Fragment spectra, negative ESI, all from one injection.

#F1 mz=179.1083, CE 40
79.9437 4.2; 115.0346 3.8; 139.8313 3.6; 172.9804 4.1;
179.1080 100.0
Tentative composition C11H15O2-. It comes off at 794 s.

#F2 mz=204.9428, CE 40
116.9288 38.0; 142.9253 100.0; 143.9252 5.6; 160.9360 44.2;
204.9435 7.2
Likely inorganic or metal-containing ion. It comes off at 797 s.

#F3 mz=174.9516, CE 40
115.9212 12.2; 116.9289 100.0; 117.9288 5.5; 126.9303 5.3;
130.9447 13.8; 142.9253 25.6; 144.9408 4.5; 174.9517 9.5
Likely inorganic or metal-containing ion. It comes off at 800 s.

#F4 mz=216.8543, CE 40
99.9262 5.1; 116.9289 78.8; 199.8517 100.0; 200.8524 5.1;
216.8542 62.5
Likely inorganic or metal-containing ion. It comes off at 798 s.

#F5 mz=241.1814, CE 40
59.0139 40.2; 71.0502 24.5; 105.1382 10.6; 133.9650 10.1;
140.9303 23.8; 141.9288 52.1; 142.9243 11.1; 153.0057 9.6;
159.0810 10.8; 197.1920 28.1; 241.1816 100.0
Tentative composition C14H25O3-. Another ion of the same compound would help confirm this. The spectrum may be mixed. It comes off at 800 s.

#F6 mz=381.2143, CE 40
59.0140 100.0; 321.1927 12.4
Tentative formulas, best first: C17H33O9- (80% of fragment height). Assuming C17H33O9-: fragment formulas: 321.1927 C15H29O7-, 59.0140 C2H3O2-. Neutral losses: C2H4O2 to 321.1927. It comes off at 793 s.

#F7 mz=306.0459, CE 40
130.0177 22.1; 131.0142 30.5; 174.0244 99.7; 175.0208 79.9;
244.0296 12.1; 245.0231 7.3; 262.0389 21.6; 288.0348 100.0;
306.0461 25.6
Neutral losses: H2O to 288.0348. It comes off at 799 s.

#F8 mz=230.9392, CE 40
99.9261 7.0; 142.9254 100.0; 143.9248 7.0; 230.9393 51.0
Likely inorganic or metal-containing ion. It comes off at 799 s.

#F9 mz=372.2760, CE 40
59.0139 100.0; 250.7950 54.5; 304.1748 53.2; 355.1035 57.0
Tentative composition C20H38NO5-. Some main peaks are unassigned, so the spectrum may be mixed. It comes off at 795 s.

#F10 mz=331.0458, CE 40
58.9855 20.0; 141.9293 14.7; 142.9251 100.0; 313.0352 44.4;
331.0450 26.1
Likely inorganic or metal-containing ion. A better scan would help confirm this. It comes off at 797 s.

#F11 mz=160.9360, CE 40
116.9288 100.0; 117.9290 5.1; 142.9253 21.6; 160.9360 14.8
Likely inorganic or metal-containing ion. It comes off at 797 s.

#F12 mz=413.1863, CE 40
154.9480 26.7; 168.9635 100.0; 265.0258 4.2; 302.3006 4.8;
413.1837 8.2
Tentative formulas, best first: C21H34ClN2S2- (65% of fragment height). It comes off at 794 s.

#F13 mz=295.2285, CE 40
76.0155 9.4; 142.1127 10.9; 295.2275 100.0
The ion is C18H31O3-. A better scan would help confirm this. It comes off at 795 s.

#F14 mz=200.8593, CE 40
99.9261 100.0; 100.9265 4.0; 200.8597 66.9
Likely inorganic or metal-containing ion. A better scan would help confirm this. It comes off at 796 s.

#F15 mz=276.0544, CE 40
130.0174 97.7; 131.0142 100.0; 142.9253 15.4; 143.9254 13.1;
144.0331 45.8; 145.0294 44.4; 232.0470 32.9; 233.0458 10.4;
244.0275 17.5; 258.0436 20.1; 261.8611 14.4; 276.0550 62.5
Neutral losses: H2O to 258.0436, CH4O to 244.0275. It comes off at 795 s.

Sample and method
Sample origin: Mus musculus
Mass spectrometer: Thermo Q Exactive HF hybrid Orbitrap
Preparation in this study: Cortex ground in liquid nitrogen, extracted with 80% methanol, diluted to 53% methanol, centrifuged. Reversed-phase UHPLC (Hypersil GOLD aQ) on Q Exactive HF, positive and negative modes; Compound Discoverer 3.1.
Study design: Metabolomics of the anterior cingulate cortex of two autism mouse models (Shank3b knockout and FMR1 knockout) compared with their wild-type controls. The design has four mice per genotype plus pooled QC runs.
Sample metadata: material: anterior cingulate cortex; strain: FVB129 (wild-type control for FMR1); genotype: wild type; sample source: Anterior Cingulate Cortex
Dataset: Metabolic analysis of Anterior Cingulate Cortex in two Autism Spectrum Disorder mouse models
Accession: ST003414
